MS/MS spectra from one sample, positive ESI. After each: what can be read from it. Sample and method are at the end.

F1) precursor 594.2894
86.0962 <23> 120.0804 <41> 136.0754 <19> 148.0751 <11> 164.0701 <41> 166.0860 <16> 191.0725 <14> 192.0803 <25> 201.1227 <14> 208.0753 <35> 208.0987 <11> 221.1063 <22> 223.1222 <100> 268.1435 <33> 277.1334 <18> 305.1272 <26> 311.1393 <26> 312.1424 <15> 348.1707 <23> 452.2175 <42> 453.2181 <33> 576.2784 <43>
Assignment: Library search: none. No confident formula. Precursor loses H2O to 576.2784. Low-mass fragments fit 136.0754 C8H10NO+, 120.0804 C8H10N+, 86.0962 C5H12N+. Commonly read as 136.0754 (tyrosine immonium), 120.0804 (phenylalanine immonium), 86.0962 (leucine or isoleucine immonium), though other structures fit. Retention 4.4 min.

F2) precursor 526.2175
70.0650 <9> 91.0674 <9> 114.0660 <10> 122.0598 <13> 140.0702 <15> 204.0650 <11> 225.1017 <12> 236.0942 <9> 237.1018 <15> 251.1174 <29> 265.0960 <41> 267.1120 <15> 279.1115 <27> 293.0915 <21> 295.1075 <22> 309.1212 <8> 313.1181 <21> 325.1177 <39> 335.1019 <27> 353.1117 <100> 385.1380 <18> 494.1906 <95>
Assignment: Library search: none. Ranked ion formulas (unconfirmed): C27H32N3O8+ (97% of fragment height). Precursor loses CH4O to 494.1906. Low-mass fragments fit 140.0702 C7H10NO2+, 122.0598 C7H8NO+, 114.0660 C4H8N3O+, 70.0650 C4H8N+. Retention 4.4 min.

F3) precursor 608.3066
70.0650 <16>[C4H8N+] 72.0806 <12>[C4H10N+] 86.0963 <16>[C5H12N+] 91.0606 <9> 167.0724 <8> 180.0807 <18>[C13H10N+] 191.0723 <14>[C14H9N+•] 192.0808 <16>[C14H10N+] 194.0935 <9> 208.0755 <48>[C14H10NO+] 208.0943 <9> 221.1069 <26>[C15H13N2+] 223.1225 <100>[C15H15N2+] 225.1028 <8>[C14H13N2O+] 268.1436 <27>[C16H18N3O+] 277.1325 <22>[C18H17N2O+] 305.1267 <38> 323.1599 <8>[C16H23N2O5+] 348.1698 <23>[C21H22N3O2+] 572.2952 <9> 590.2979 <47>[C32H40N5O6+ (H2O lost)] 608.3043 <26>[precursor]
Assignment: Ion C32H42N5O7+, likely [M+H]+ of C32H41N5O7; structure open. (p = 0.86). Retention 4.5 min.

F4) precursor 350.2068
70.0652 <7>[C4H8N+] 86.0962 <100>[C5H12N+] 105.0439 <5>[C6H5N2+] 107.0490 <5>[C7H7O+] 112.8581 <4> 120.0806 <35>[C8H10N+] 157.1333 <52>[C8H17N2O+] 159.0609 <5> 166.0859 <17>[C9H12NO2+] 185.1135 <5> 185.1281 <30>[C9H17N2O2+] 238.0270 <5> 288.1943 <9>
Assignment: [M+H]+ of C18H27N3O4; probably Ile-Ala-Phe, CCC(C)C(N)C(=O)NC(C)C(=O)NC(Cc1ccccc1)C(=O)O or a near isomer. Likely class: Polypeptides. (p = 0.71). Retention 4.3 min.
Candidates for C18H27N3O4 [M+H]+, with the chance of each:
- Ile-Ala-Phe, CCC(C)C(N)C(=O)NC(C)C(=O)NC(Cc1ccccc1)C(=O)O (71%)
- Leu-Ala-Phe, CC(C)CC(N)C(=O)NC(C)C(=O)NC(Cc1ccccc1)C(=O)O (6%)
- other (23%)

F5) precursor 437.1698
55.0544 <6>[C4H7+] 70.0651 <6>[C4H8N+] 72.0807 <88>[C4H10N+] 84.0805 <32>[C5H10N+] 86.0962 <10>[C5H12N+] 91.0542 <6>[C7H7+] 91.0619 <8> 95.0488 <6>[C6H7O+] 96.9837 <7> 109.1003 <7>[C8H13+] 121.0650 <6>[C8H9O+] 179.0696 <18>[C10H11O3+] 225.0752 <20>[C11H13O5+] 306.0537 <15> 308.2212 <10> 318.0510 <13>[C19H10O5+•] 321.0740 <10>[C19H13O5+] 336.0622 <9> 349.0692 <22>[C20H13O6+ (C4H12N2 lost)] 378.0955 <100>[C21H16NO6+ (C3H9N lost)] 420.1432 <66>[C24H22NO6+ (NH3 lost)] 437.1689 <95>[precursor]
Assignment: Ion C24H25N2O6+, likely [M+H]+ of C24H24N2O6; structure open. (p = 0.86). Retention 4.4 min.

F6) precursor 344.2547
55.0544 <7>[C4H7+] 67.0544 <4>[C5H7+] 70.0651 <6>[C4H8N+] 72.0807 <59>[C4H10N+] 86.0962 <100>[C5H12N+] 105.0694 <4>[C8H9+] 141.0655 <10>[C6H9N2O2+] 168.1380 <4>[C10H18NO+] 185.1646 <44>[C10H21N2O+] 213.1591 <28>[C11H21N2O2+] 279.9229 <4> 326.2063 <15>
Assignment: [M+H]+ of C17H33N3O4; a weak lead is Val-Leu-Ile, CCC(C)C(NC(=O)C(CC(C)C)NC(=O)C(N)C(C)C)C(=O)O or something close to it. Likely class: Polypeptides. (p = 0.51). Retention 4.3 min.
Candidates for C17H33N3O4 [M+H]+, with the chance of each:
- Val-Ile-Ile, CCC(C)C(NC(=O)C(NC(=O)C(N)C(C)C)C(C)CC)C(=O)O (6%)
- Val-Ile-Leu, CCC(C)C(NC(=O)C(N)C(C)C)C(=O)NC(CC(C)C)C(=O)O (4%)
- Val-Leu-Ile, CCC(C)C(NC(=O)C(CC(C)C)NC(=O)C(N)C(C)C)C(=O)O (3%)
- other (87%)

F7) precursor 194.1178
58.0652 <21>[C3H8N+] 59.0491 <6>[C3H7O+] 72.0443 <19>[C3H6NO+] 88.0216 <5> 91.0543 <5>[C7H7+] 104.8672 <4> 106.0323 <7> 107.0488 <20>[C7H7O+ (C4H9NO lost)] 132.0477 <26> 133.1007 <8>[C10H13+ (CH3NO2 lost)] 135.0439 <88>[C8H7O2+ (C3H9N lost)] 140.0885 <4> 149.0598 <6>[C9H9O2+ (C2H7N lost)] 194.1171 <100>[precursor]
Assignment: [M]+ of C11H16NO2; best candidate, uncertain: (4-carboxyphenyl)methyl-trimethylazanium, C[N+](C)(C)Cc1ccc(C(=O)O)cc1. (p = 0.53). Retention 4.3 min.
Candidates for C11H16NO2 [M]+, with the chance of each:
- (4-carboxyphenyl)methyl-trimethylazanium, C[N+](C)(C)Cc1ccc(C(=O)O)cc1 (53%)
- (3-carboxyphenyl)methyl-trimethylazanium, C[N+](C)(C)Cc1cccc(C(=O)O)c1 (6%)
- other (41%)

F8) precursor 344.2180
55.0544 <6>[C4H7+] 56.0496 <6>[C3H6N+] 70.0651 <7>[C4H8N+] 72.0806 <49>[C4H10N+] 81.0697 <6>[C6H9+] 84.0805 <4>[C5H10N+] 86.0963 <92>[C5H12N+] 87.0550 <6>[C3H7N2O+] 90.0552 <4>[C3H8NO2+] 91.0619 <5> 113.0707 <8>[C5H9N2O+] 141.0657 <27>[C6H9N2O2+] 168.1381 <8>[C10H18NO+] 185.1645 <40>[C10H21N2O+] 186.1498 <6> 213.1589 <28>[C11H21N2O2+] 275.0843 <5> 308.1986 <5> 312.1911 <7>[C15H26N3O4+ (CH4O lost)] 321.1033 <4> 326.2051 <30> 344.2170 <100>[precursor]
Assignment: Ion C16H30N3O5+, likely [M+H]+ of C16H29N3O5; structure open. (p = 0.72). Retention 4.3 min.

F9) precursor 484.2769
70.0650 <4>[C4H8N+] 72.0443 <5>[C3H6NO+] 72.0807 <8>[C4H10N+] 84.0806 <6>[C5H10N+] 100.0753 <6>[C5H10NO+] 107.0489 <67>[C7H7O+] 110.0711 <25>[C5H8N3+] 112.1118 <4>[C7H14N+] 113.1072 <5>[C6H13N2+] 114.0913 <16>[C6H12NO+] 149.0595 <11>[C9H9O2+] 156.0764 <9>[C6H10N3O2+] 171.1490 <5>[C9H19N2O+] 205.1327 <8>[C12H17N2O+] 206.1171 <100>[C12H16NO2+] 277.1902 <17>[C16H25N2O2+] 318.2167 <67>[C18H28N3O2+] 319.2001 <8>[C18H27N2O3+] 336.2267 <23>[C18H30N3O3+]
Assignment: [M+H]+ of C27H37N3O5; best candidate, uncertain: CC(=O)NCCCCN(CCCNC(=O)CCc1ccc(O)cc1)C(=O)CCc1ccc(O)cc1. (p = 0.64). Retention 4.5 min.
Candidates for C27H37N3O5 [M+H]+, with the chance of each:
- CC(=O)NCCCCN(CCCNC(=O)CCc1ccc(O)cc1)C(=O)CCc1ccc(O)cc1 (64%)
- other (36%)

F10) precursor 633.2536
64.9836 <5> 70.0649 <13>[C4H8N+] 72.0808 <9>[C4H10N+] 81.9746 <6> 84.0807 <8>[C5H10N+] 86.0962 <30>[C5H12N+] 94.0651 <6>[C6H8N+] 132.0806 <7>[C9H10N+] 146.0597 <10>[C9H8NO+] 187.0879 <7> 188.0692 <6> 386.1489 <9>[C23H20N3O3+] 389.6970 <7> 414.1430 <17>[C24H20N3O4+] 419.1607 <7>[C24H23N2O5+] 419.2261 <6> 446.1681 <8> 456.1531 <24>[C26H22N3O5+] 460.2446 <7> 474.1667 <45> 597.2302 <20> 615.2426 <100>[C33H35N4O8+ (H2O lost)]
Assignment: Ion C33H37N4O9+, likely [M+H]+ of C33H36N4O9; structure open. (p = 0.82). Retention 4.4 min.

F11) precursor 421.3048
67.0541 <5>[C5H7+] 70.0650 <9>[C4H8N+] 84.0806 <100>[C5H10N+] 85.0646 <4>[C5H9O+] 86.0963 <8>[C5H12N+] 91.0672 <9> 110.0711 <6> 116.0707 <4>[C5H10NO2+] 120.0806 <8>[C8H10N+] 130.0862 <18>[C6H12NO2+] 274.2155 <9>[C18H28NO+] 292.2263 <55>[C18H30NO2+] 376.2782 <4> 421.3051 <73>[precursor]
Assignment: Tentative composition C24H41N2O4+. (p = 0.73). Retention 4.3 min.

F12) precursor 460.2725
56.0496 <33>[C3H6N+] 61.0107 <18>[C2H5S+] 69.0698 <9>[C5H9+] 70.0650 <11>[C4H8N+] 72.0806 <15>[C4H10N+] 74.0598 <6>[C3H8NO+] 81.0696 <6>[C6H9+] 83.0852 <6>[C6H11+] 84.0805 <5>[C5H10N+] 86.0962 <32>[C5H12N+] 87.0997 <8> 93.0697 <5>[C7H9+] 97.1009 <6>[C7H13+] 102.0545 <11>[C4H8NO2+] 104.0525 <50>[C4H10NS+] 107.0489 <6>[C7H7O+] 133.0314 <48>[C5H9O2S+] 137.0592 <8>[C8H9O2+] 150.0580 <100>[C5H12NO2S+] 189.1102 <5> 233.1491 <8> 415.2205 <10>
Assignment: Ion C23H42NO6S+, likely [M+H]+ of C23H41NO6S; structure open. Likely class: Carboxylic acids and derivatives. (p = 0.72). Retention 4.5 min.

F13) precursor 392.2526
69.0696 <6>[C5H9+] 75.0440 <4>[C3H7O2+] 81.0697 <6>[C6H9+] 86.0963 <100>[C5H12N+] 120.0807 <66>[C8H10N+] 149.0233 <5>[C8H5O3+] 199.1805 <16>[C11H23N2O+] 227.1749 <9>[C12H23N2O2+] 233.1645 <28>[C14H21N2O+] 261.1596 <11>[C15H21N2O2+] 279.1694 <18>[C15H23N2O3+]
Assignment: [M+H]+ of C21H33N3O4; a weak lead is Leu-Leu-Phe, CC(C)CC(N)C(=O)NC(CC(C)C)C(=O)NC(Cc1ccccc1)C(=O)O or something close to it. Likely class: Polypeptides. (p = 0.52). Retention 4.5 min.
Candidates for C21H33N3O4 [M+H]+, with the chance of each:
- Leu-Leu-Phe, CC(C)CC(N)C(=O)NC(CC(C)C)C(=O)NC(Cc1ccccc1)C(=O)O (21%)
- Ile-Leu-Phe, CCC(C)C(N)C(=O)NC(CC(C)C)C(=O)NC(Cc1ccccc1)C(=O)O (5%)
- Leu-Ile-Phe, CCC(C)C(NC(=O)C(N)CC(C)C)C(=O)NC(Cc1ccccc1)C(=O)O (5%)
- Ile-Ile-Phe, CCC(C)C(N)C(=O)NC(C(=O)NC(Cc1ccccc1)C(=O)O)C(C)CC (4%)
- other (65%)

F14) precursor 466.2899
83.0602 <9>[C4H7N2+] 93.0445 <4>[C5H5N2+] 95.0600 <6>[C5H7N2+] 110.0711 <100>[C5H8N3+] 156.0765 <45>[C6H10N3O2+] 466.2901 <61>[precursor]
Assignment: Tentative composition C24H40N3O6+. Likely class: Carboxylic acids and derivatives. (p = 0.64). Retention 4.5 min.

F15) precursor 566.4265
69.0699 <12>[C5H9+] 70.0649 <3>[C4H8N+] 79.0540 <4>[C6H7+] 86.0962 <4>[C5H12N+] 96.0805 <28>[C6H10N+] 113.1071 <12>[C6H13N2+] 114.0912 <82>[C6H12NO+] 209.1643 <32>[C12H21N2O+] 226.1911 <9>[C12H24N3O+] 227.1748 <5>[C12H23N2O2+] 228.1596 <10>[C12H22NO3+] 322.2482 <13>[C18H32N3O2+] 435.3310 <8>[C24H43N4O3+] 453.3433 <4>[C24H45N4O4+] 548.4163 <18>[C30H54N5O4+ (H2O lost)] 566.4260 <100>[precursor]
Assignment: Tentative composition C30H56N5O5+. Likely class: Lactams. (p = 0.59). Retention 4.3 min.
Candidates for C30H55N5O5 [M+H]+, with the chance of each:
- O=C1CCCCCNC(=O)CCCCCNC(=O)CCCCCNC(=O)CCCCCNC(=O)CCCCCN1 (48%)
- other (52%)

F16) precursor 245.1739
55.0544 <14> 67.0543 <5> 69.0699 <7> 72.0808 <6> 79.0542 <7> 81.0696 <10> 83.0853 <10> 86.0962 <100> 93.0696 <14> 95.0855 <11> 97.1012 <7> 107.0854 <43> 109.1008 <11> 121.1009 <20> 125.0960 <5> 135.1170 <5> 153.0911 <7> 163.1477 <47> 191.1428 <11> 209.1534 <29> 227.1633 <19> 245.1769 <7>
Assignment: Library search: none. No confident formula. Precursor loses H2O to 227.1633, 2 H2O to 209.1534, 3 H2O to 191.1428. Low-mass fragments fit 125.0960 C8H13O+, 109.1008 C8H13+, 97.1012 C7H13+, 95.0855 C7H11+, 86.0962 C5H12N+, 83.0853 C6H11+, 81.0696 C6H9+, 72.0808 C4H10N+, 69.0699 C5H9+, 55.0544 C4H7+. Commonly read as 86.0962 (leucine or isoleucine immonium), though other structures fit. Retention 4.4 min.

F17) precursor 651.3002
122.0596 <12>[C7H8NO+] 136.0754 <11>[C8H10NO+] 140.0704 <23>[C7H10NO2+] 164.0709 <11>[C9H10NO2+] 166.0860 <38>[C9H12NO2+] 174.0544 <13>[C10H8NO2+] 251.1166 <10>[C16H15N2O+] 263.1169 <16>[C17H15N2O+] 265.1326 <24>[C17H17N2O+] 279.1117 <66>[C17H15N2O2+] 297.1229 <36>[C17H17N2O3+] 309.1226 <43>[C18H17N2O3+] 310.1303 <16>[C18H18N2O3+•] 337.1172 <72>[C19H17N2O4+] 338.1247 <20>[C19H18N2O4+•] 339.1329 <43>[C19H19N2O4+] 369.1437 <20>[C20H21N2O5+] 371.1585 <18>[C20H23N2O5+] 478.1964 <48>[C26H28N3O6+] 510.2219 <37>[C27H32N3O7+] 619.2740 <100>[C33H39N4O8+ (CH4O lost)] 651.3020 <13>[precursor]
Assignment: Ion C34H43N4O9+, likely [M+H]+ of C34H42N4O9; structure open. Likely class: Tetrapyrroles and derivatives. (p = 0.81). Retention 4.5 min.
Candidates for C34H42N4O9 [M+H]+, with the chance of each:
- COC(=O)C1C(=O)c2c([nH]c(CC3NC(=O)C(C)=C3CCO)c2C)C1c1[nH]c(CC2NC(=O)C(CCO)=C2C)c(C)c1CCC(=O)O (in silico) (6%)
- COC(=O)C1C(=O)c2c([nH]c(Cc3[nH]c(C=O)c(C)c3CCO)c2C)C1c1[nH]c(CC2NC(=O)C(CO)C2C)c(C)c1CCC(=O)O (in silico) (4%)
- other (90%)

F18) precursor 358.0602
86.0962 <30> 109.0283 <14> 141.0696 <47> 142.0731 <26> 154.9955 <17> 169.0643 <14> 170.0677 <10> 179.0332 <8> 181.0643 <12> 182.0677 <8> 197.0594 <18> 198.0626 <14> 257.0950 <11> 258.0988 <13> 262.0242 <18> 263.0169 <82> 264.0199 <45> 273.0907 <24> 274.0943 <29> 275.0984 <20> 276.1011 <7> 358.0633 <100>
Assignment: Reads as metal adduct ion. (p = 0.66). Retention 4.4 min.

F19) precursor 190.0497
116.0492 <11>[C8H6N+ (C2H2O3 lost)] 144.0443 <12>[C9H6NO+ (CH2O2 lost)] 149.0231 <7>[C8H5O3+ (C2H3N lost)] 162.0546 <100>[C9H8NO2+ (CO lost)] 190.0495 <59>[precursor]
Assignment: Likely Kynurenic acid, O=C(O)c1cc(=O)c2ccccc2[nH]1 (C10H7NO3, [M+H]+). (p = 0.78). Retention 4.5 min.
Candidates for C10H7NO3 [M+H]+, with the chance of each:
- Kynurenic acid, O=C(O)c1cc(=O)c2ccccc2[nH]1 (78%)
- 8-hydroxy-2-quinolinecarboxylic acid, O=C(O)c1ccc2cccc(O)c2n1 (5%)
- other (17%)

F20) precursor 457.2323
59.0142 <4> 70.0650 <15>[C4H8N+] 84.0806 <14>[C5H10N+] 86.0959 <13>[C5H12N+] 98.0600 <13>[C5H8NO+] 100.0748 <8>[C5H10NO+] 107.0489 <89>[C7H7O+] 121.0646 <6>[C8H9O+] 124.9550 <5> 125.1067 <15>[C7H13N2+] 126.0911 <66>[C7H12NO+] 130.0862 <8>[C6H12NO2+] 143.1178 <17>[C7H15N2O+] 144.1020 <45>[C7H14NO2+] 206.1174 <100>[C12H16NO2+] 291.1695 <38>[C16H23N2O3+] 292.1540 <14>[C16H22NO4+] 309.1813 <37>[C16H25N2O4+] 406.0403 <6>
Assignment: Tentative composition C25H33N2O6+. (p = 0.50). Retention 4.4 min.
Candidates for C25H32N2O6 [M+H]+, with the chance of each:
- O=C(O)CCCN(CCCNC(=O)CCc1ccc(O)cc1)C(=O)CCc1ccc(O)cc1 (in silico) (12%)
- other (88%)

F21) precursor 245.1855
55.0544 <14>[C4H7+] 57.0700 <7>[C4H9+] 67.0541 <7>[C5H7+] 69.0698 <7>[C5H9+] 79.0539 <10>[C6H7+] 81.0697 <19>[C6H9+] 83.0853 <16>[C6H11+] 86.0962 <100>[C5H12N+] 93.0696 <17>[C7H9+] 95.0853 <9>[C7H11+] 97.1009 <7>[C7H13+] 107.0853 <51>[C8H11+] 109.1010 <14>[C8H13+] 121.1012 <21>[C9H13+] 125.0957 <9>[C8H13O+] 139.0751 <7> 153.0912 <13>[C9H13O2+ (C3H12N2O lost)] 163.1476 <57> 189.1120 <7> 191.1427 <19> 209.1528 <45> 227.1635 <28>
Assignment: [M+H]+ of C12H24N2O3; a weak lead is Leucylleucine, CC(C)CC(N)C(=O)NC(CC(C)C)C(=O)O or something close to it. Likely class: Carboxylic acids and derivatives. (p = 0.67). Retention 4.4 min.
Candidates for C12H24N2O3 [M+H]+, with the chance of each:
- Leucylleucine, CC(C)CC(N)C(=O)NC(CC(C)C)C(=O)O (7%)
- H-Leu-Ile-OH, CCC(C)C(NC(=O)C(N)CC(C)C)C(=O)O (5%)
- Isoleucylisoleucine, CCC(C)C(N)C(=O)NC(C(=O)O)C(C)CC (4%)
- other (84%)

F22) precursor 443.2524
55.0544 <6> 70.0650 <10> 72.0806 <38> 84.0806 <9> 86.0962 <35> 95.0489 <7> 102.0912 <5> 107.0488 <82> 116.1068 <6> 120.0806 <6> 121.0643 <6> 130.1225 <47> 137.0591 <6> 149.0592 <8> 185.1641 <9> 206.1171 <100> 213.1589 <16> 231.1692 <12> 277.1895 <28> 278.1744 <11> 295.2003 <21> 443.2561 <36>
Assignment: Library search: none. Ranked ion formulas (unconfirmed): C25H35N2O5+ (100% of fragment height). The first would be C25H34N2O5 as [M+H]+. Assuming C25H35N2O5+: fragment formulas: 295.2003 C16H27N2O3+, 278.1744 C16H24NO3+, 277.1895 C16H25N2O2+, 231.1692 C11H23N2O3+, 213.1589 C11H21N2O2+, 206.1171 C12H16NO2+, 185.1641 C10H21N2O+, 149.0592 C9H9O2+, 137.0591 C8H9O2+, 130.1225 C7H16NO+, 121.0643 C8H9O+, 120.0806 C8H10N+, 116.1068 C6H14NO+, 107.0488 C7H7O+, 102.0912 C5H12NO+, 95.0489 C6H7O+, 86.0962 C5H12N+, 84.0806 C5H10N+, 72.0806 C4H10N+, 70.0650 C4H8N+, 55.0544 C4H7+. Retention 4.5 min.

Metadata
Sample origin: Mus musculus
Instrument: Q Exactive
Material: feces
Extract: 70% methanol
Genotype: heterozygous Baat knockout
Dataset: BAAT knockout mouse metabolome
MassIVE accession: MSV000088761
